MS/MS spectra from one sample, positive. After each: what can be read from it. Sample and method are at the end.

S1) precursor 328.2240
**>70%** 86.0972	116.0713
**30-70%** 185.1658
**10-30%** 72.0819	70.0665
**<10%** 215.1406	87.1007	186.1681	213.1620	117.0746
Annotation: [M+H]+ of C16H29N3O4; a weak lead is Leu-Val-Pro, CC(C)CC(N)C(=O)NC(C(=O)N1CCCC1C(=O)O)C(C)C or something close to it. Class: Carboxylic acids and derivatives. (p = 0.52). Retention time: 2.2 min.
Fragment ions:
72.0819 = C4H10N+
86.0972 = C5H12N+
116.0713 = C5H10NO2+
185.1658 = C10H21N2O+
215.1406 = C10H19N2O3+
Possible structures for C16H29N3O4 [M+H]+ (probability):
10% Ile-Val-Pro, CCC(C)C(N)C(=O)NC(C(=O)N1CCCC1C(=O)O)C(C)C
8% Val-Ile-Pro, CCC(C)C(NC(=O)C(N)C(C)C)C(=O)N1CCCC1C(=O)O
6% Leu-Val-Pro, CC(C)CC(N)C(=O)NC(C(=O)N1CCCC1C(=O)O)C(C)C
4% Val-Leu-Pro, CC(C)CC(NC(=O)C(N)C(C)C)C(=O)N1CCCC1C(=O)O
72% something else

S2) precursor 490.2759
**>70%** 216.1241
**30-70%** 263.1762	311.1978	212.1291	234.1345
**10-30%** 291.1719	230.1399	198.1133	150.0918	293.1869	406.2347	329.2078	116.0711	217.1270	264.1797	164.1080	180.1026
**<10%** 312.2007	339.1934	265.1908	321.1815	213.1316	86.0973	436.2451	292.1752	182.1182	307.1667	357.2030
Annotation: Small ions: 164.1080 C10H14NO+, 116.0711 C5H10NO2+, 86.0973 C5H12N+. Retention time: 2.4 min.

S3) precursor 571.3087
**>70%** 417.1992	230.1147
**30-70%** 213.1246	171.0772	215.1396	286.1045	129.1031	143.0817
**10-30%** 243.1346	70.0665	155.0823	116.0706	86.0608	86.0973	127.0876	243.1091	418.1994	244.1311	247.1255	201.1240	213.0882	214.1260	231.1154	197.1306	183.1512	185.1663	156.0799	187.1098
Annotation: Small ions: 171.0772 C7H11N2O3+, 155.0823 C7H11N2O2+, 143.0817 C6H11N2O2+, 129.1031 C6H13N2O+, 127.0876 C6H11N2O+, 116.0706 C5H10NO2+, 86.0973 C5H12N+, 86.0608 C4H8NO+. Commonly read as 86.0973 (leucine or isoleucine immonium), though other structures fit. Retention time: 2.5 min.

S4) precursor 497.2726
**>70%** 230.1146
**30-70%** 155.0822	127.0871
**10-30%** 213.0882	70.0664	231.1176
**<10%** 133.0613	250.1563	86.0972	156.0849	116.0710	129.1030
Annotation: [M+H]+ of C22H36N6O7; a weak lead is CCC(C)C(NC(=O)C1CCCN1C(=O)CN)C(=O)N1CCCC1C(=O)NC(CC(N)=O)C(=O)O or something close to it. Class: Polypeptides. (p = 0.52). Retention time: 2.3 min.
Fragment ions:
70.0664 = C4H8N+
86.0972 = C5H12N+
116.0710 = C5H10NO2+
127.0871 = C6H11N2O+
129.1030 = C6H13N2O+
133.0613 = C4H9N2O3+
155.0822 = C7H11N2O2+
230.1146 = C9H16N3O4+
250.1563 = C13H20N3O2+
Possible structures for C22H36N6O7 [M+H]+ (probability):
30% CCC(C)C(NC(=O)C1CCCN1C(=O)CN)C(=O)N1CCCC1C(=O)NC(CC(N)=O)C(=O)O
10% CC(C)CC(NC(=O)C1CCCN1C(=O)CN)C(=O)N1CCCC1C(=O)NC(CC(N)=O)C(=O)O (in silico)
60% something else

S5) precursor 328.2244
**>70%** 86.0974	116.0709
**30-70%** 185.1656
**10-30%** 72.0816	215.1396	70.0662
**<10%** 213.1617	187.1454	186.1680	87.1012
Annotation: [M+H]+ of C16H29N3O4; a weak lead is Leu-Val-Pro, CC(C)CC(N)C(=O)NC(C(=O)N1CCCC1C(=O)O)C(C)C or something close to it. Class: Carboxylic acids and derivatives. (p = 0.52). Retention time: 2.1 min.
Fragment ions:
70.0662 = C4H8N+
72.0816 = C4H10N+
86.0974 = C5H12N+
116.0709 = C5H10NO2+
185.1656 = C10H21N2O+
187.1454 = C9H19N2O2+
213.1617 = C11H21N2O2+
215.1396 = C10H19N2O3+
Possible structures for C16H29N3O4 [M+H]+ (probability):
10% Ile-Val-Pro, CCC(C)C(N)C(=O)NC(C(=O)N1CCCC1C(=O)O)C(C)C
8% Val-Ile-Pro, CCC(C)C(NC(=O)C(N)C(C)C)C(=O)N1CCCC1C(=O)O
6% Leu-Val-Pro, CC(C)CC(N)C(=O)NC(C(=O)N1CCCC1C(=O)O)C(C)C
4% Val-Leu-Pro, CC(C)CC(NC(=O)C(N)C(C)C)C(=O)N1CCCC1C(=O)O
72% something else

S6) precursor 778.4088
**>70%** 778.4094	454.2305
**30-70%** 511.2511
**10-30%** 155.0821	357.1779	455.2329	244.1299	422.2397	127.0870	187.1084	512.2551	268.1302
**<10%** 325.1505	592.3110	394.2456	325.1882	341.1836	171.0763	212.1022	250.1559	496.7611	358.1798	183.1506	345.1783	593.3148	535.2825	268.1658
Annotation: C35H56N9O11+; most likely C35H55N9O11 as [M+H]+. No structure assigned. (p = 0.70). Retention time: 2.6 min.
Fragment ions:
127.0870 = C6H11N2O+
155.0821 = C7H11N2O2+
171.0763 = C7H11N2O3+
183.1506 = C10H19N2O+
187.1084 = C8H15N2O3+
244.1299 = C10H18N3O4+
250.1559 = C13H20N3O2+
268.1658 = C13H22N3O3+
778.4094 = C35H56N9O11+ precursor
Possible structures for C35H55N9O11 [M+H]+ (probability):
11% CC(C)CC(NC(=O)C1CCCN1C(=O)CN)C(=O)NCC(=O)N1CCCC1C(=O)N1CC(O)CC1C(=O)NCC(=O)N1CCCC1C(=O)NC(C)C(=O)O (in silico)
89% something else

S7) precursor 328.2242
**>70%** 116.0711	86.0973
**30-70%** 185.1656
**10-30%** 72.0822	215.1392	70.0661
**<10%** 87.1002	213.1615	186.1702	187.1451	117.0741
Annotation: [M+H]+ of C16H29N3O4; a weak lead is Leu-Val-Pro, CC(C)CC(N)C(=O)NC(C(=O)N1CCCC1C(=O)O)C(C)C or something close to it. Class: Carboxylic acids and derivatives. (p = 0.52). Retention time: 2.1 min.
Fragment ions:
70.0661 = C4H8N+
86.0973 = C5H12N+
116.0711 = C5H10NO2+
185.1656 = C10H21N2O+
187.1451 = C9H19N2O2+
213.1615 = C11H21N2O2+
215.1392 = C10H19N2O3+
Possible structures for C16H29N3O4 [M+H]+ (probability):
10% Ile-Val-Pro, CCC(C)C(N)C(=O)NC(C(=O)N1CCCC1C(=O)O)C(C)C
8% Val-Ile-Pro, CCC(C)C(NC(=O)C(N)C(C)C)C(=O)N1CCCC1C(=O)O
6% Leu-Val-Pro, CC(C)CC(N)C(=O)NC(C(=O)N1CCCC1C(=O)O)C(C)C
4% Val-Leu-Pro, CC(C)CC(NC(=O)C(N)C(C)C)C(=O)N1CCCC1C(=O)O
72% something else

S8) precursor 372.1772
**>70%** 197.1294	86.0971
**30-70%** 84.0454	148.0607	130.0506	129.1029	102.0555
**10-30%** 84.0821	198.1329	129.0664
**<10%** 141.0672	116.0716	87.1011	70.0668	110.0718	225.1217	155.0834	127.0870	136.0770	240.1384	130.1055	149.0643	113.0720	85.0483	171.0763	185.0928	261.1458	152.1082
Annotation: C16H26N3O7+; most likely C16H25N3O7 as [M+H]+. No structure assigned. Class: Polypeptides. (p = 0.90). Retention time: 2.2 min.
Fragment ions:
84.0454 = C4H6NO+
84.0821 = C5H10N+
86.0971 = C5H12N+
102.0555 = C4H8NO2+
110.0718 = C5H8N3+
113.0720 = C5H9N2O+
116.0716 = C5H10NO2+
127.0870 = C6H11N2O+
129.0664 = C5H9N2O2+
129.1029 = C6H13N2O+
130.0506 = C5H8NO3+
136.0770 = C8H10NO+
141.0672 = C6H9N2O2+
148.0607 = C5H10NO4+
152.1082 = C9H14NO+
171.0763 = C7H11N2O3+
185.0928 = C8H13N2O3+
197.1294 = C10H17N2O2+
261.1458 = C11H21N2O5+
Possible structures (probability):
15% CC(C)CC(NC(=O)C1CCC(=O)N1)C(=O)NC(CCC(=O)O)C(=O)O as [M+H]+ (in silico)
10% Glu-Leu-Glu, CC(C)CC(NC(=O)C(N)CCC(=O)O)C(=O)NC(CCC(=O)O)C(=O)O as [M+H-H2O]+
75% something else

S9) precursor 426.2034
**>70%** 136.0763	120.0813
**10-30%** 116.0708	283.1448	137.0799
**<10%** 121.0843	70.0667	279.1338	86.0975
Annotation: [M+H]+ of C23H27N3O5; probably Phe-Tyr-Pro, NC(Cc1ccccc1)C(=O)NC(Cc1ccc(O)cc1)C(=O)N1CCCC1C(=O)O or a near isomer. Class: Carboxylic acids and derivatives. (p = 0.74). Retention time: 2.7 min.
Fragment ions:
86.0975 = C5H12N+
116.0708 = C5H10NO2+
120.0813 = C8H10N+
136.0763 = C8H10NO+
279.1338 = C14H19N2O4+
283.1448 = C17H19N2O2+
Possible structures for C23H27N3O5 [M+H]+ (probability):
74% Phe-Tyr-Pro, NC(Cc1ccccc1)C(=O)NC(Cc1ccc(O)cc1)C(=O)N1CCCC1C(=O)O
26% something else

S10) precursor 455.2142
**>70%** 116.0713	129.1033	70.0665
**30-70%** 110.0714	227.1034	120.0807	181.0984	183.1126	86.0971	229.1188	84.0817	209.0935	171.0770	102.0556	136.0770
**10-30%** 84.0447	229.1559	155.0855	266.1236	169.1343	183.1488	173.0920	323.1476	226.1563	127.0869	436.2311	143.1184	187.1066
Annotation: Small ions: 173.0920 C7H13N2O3+, 171.0770 C7H11N2O3+, 155.0855 C12H11+, 136.0770 C8H10NO+, 129.1033 C6H13N2O+, 120.0807 C8H10N+, 116.0713 C5H10NO2+, 110.0714 C5H8N3+, 102.0556 C4H8NO2+, 86.0971 C5H12N+, 84.0817 C5H10N+, 84.0447 C4H6NO+. Commonly read as 136.0770 (tyrosine immonium), 120.0807 (phenylalanine immonium), 110.0714 (histidine immonium), though other structures fit. Retention time: 2.6 min.

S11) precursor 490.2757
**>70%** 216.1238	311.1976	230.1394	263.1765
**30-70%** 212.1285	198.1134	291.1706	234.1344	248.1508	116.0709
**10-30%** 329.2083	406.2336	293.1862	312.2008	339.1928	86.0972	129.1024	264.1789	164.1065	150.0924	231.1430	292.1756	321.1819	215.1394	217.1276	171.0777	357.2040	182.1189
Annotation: Small ions: 150.0924 C9H12NO+, 116.0709 C5H10NO2+, 86.0972 C5H12N+. Commonly read as 86.0972 (leucine or isoleucine immonium), though other structures fit. Retention time: 2.3 min.

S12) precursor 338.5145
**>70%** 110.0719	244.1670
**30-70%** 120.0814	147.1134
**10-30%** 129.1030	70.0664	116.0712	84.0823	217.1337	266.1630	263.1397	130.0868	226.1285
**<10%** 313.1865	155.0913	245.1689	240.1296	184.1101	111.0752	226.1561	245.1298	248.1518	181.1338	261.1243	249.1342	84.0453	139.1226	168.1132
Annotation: Small ions: 129.1030 C6H13N2O+, 120.0814 C8H10N+, 116.0712 C5H10NO2+, 70.0664 C4H8N+. Commonly read as 120.0814 (phenylalanine immonium), 70.0664 (proline immonium), though other structures fit. Retention time: 2.5 min.

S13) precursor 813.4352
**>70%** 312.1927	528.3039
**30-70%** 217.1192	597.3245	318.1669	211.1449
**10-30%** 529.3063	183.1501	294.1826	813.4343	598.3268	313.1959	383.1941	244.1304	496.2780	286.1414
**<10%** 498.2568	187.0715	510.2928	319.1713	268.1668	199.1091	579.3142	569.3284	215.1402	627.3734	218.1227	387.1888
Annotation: C36H61N8O13+; most likely C36H60N8O13 as [M+H]+. No structure assigned. (p = 0.81). Retention time: 2.8 min.
Fragment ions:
183.1501 = C10H19N2O+
187.0715 = C7H11N2O4+
199.1091 = C9H15N2O3+
211.1449 = C11H19N2O2+
215.1402 = C10H19N2O3+
217.1192 = C9H17N2O4+
268.1668 = C13H22N3O3+
294.1826 = C15H24N3O3+
813.4343 = C36H61N8O13+ precursor

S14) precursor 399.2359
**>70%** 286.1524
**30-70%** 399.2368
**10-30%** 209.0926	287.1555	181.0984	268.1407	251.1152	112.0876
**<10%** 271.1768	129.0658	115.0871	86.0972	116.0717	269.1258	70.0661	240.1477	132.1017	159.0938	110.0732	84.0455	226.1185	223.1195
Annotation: C17H31N6O5+; most likely C17H30N6O5 as [M+H]+. No structure assigned. (p = 0.78). Retention time: 2.2 min.
Fragment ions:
70.0661 = C4H8N+
84.0455 = C4H6NO+
86.0972 = C5H12N+
112.0876 = C5H10N3+
115.0871 = C5H11N2O+
116.0717 = C5H10NO2+
129.0658 = C5H9N2O2+
132.1017 = C6H14NO2+
181.0984 = C9H13N2O2+
209.0926 = C10H13N2O3+
223.1195 = C10H15N4O2+
251.1152 = C11H15N4O3+
268.1407 = C11H18N5O3+
269.1258 = C11H17N4O4+
271.1768 = C12H23N4O3+
286.1524 = C11H20N5O4+
399.2368 = C17H31N6O5+ precursor

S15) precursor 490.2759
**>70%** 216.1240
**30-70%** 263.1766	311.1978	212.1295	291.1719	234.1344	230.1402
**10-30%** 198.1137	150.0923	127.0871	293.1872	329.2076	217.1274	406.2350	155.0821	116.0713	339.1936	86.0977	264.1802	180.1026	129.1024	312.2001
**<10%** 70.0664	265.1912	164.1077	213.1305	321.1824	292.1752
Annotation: Small ions: 150.0923 C9H12NO+, 116.0713 C5H10NO2+, 86.0977 C5H12N+, 70.0664 C4H8N+. Retention time: 2.5 min.

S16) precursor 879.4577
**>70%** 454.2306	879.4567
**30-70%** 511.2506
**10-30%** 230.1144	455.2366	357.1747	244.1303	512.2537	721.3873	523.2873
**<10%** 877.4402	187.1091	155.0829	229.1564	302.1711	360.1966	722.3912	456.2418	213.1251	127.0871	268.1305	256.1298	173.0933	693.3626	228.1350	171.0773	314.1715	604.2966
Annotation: Not annotated. Retention time: 2.7 min.

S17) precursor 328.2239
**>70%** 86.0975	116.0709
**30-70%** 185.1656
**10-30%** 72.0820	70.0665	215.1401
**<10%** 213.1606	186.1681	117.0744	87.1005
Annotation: [M+H]+ of C16H29N3O4; a weak lead is Leu-Val-Pro, CC(C)CC(N)C(=O)NC(C(=O)N1CCCC1C(=O)O)C(C)C or something close to it. Class: Carboxylic acids and derivatives. (p = 0.52). Retention time: 2.2 min.
Fragment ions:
72.0820 = C4H10N+
86.0975 = C5H12N+
116.0709 = C5H10NO2+
185.1656 = C10H21N2O+
213.1606 = C11H21N2O2+
215.1401 = C10H19N2O3+
Possible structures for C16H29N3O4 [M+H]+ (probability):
10% Ile-Val-Pro, CCC(C)C(N)C(=O)NC(C(=O)N1CCCC1C(=O)O)C(C)C
8% Val-Ile-Pro, CCC(C)C(NC(=O)C(N)C(C)C)C(=O)N1CCCC1C(=O)O
6% Leu-Val-Pro, CC(C)CC(N)C(=O)NC(C(=O)N1CCCC1C(=O)O)C(C)C
4% Val-Leu-Pro, CC(C)CC(NC(=O)C(N)C(C)C)C(=O)N1CCCC1C(=O)O
72% something else

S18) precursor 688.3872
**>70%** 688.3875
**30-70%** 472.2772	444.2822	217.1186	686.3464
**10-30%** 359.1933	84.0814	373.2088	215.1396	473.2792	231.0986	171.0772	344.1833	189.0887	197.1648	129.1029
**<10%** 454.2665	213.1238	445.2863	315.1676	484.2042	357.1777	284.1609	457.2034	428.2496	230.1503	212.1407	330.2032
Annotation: Small ions: 171.0772 C7H11N2O3+, 129.1029 C6H13N2O+, 84.0814 C5H10N+. Commonly read as 84.0814 (lysine or pipecolate immonium), though other structures fit. Retention time: 2.2 min.

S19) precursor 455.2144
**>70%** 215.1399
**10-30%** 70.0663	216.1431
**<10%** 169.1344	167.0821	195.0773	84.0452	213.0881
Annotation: Ion formula probably C20H31N4O8+. (p = 0.55). Retention time: 2.3 min.
Fragment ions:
70.0663 = C4H8N+
84.0452 = C4H6NO+
167.0821 = C8H11N2O2+
169.1344 = C9H17N2O+
195.0773 = C9H11N2O3+
213.0881 = C9H13N2O4+
215.1399 = C10H19N2O3+
Possible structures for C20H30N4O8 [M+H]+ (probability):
11% CC(C)C(NC(=O)C1CCCN1C(=O)C(CCC(=O)O)NC(=O)C1CCC(=O)N1)C(=O)O (in silico)
89% something else

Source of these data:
Species: Bacteroides vulgatus
MS platform: impact HD
Preparation in this study: Anaerobic culture in diluted BHI, 48 h; extraction with 50% methanol-water; UltiMate 3000 UPLC, Kinetex C18 column (50x2.1 mm, 1.7 um), Bruker Maxis Impact Q-TOF, ESI positive mode.
Sample: medium: diluted BHI; strain: ATCC 8482; treatment: reference chemical compound mix; material: bacterial culture; setting: anaerobic; time: 48 h; extract: methanol-water (1:1)
Dataset: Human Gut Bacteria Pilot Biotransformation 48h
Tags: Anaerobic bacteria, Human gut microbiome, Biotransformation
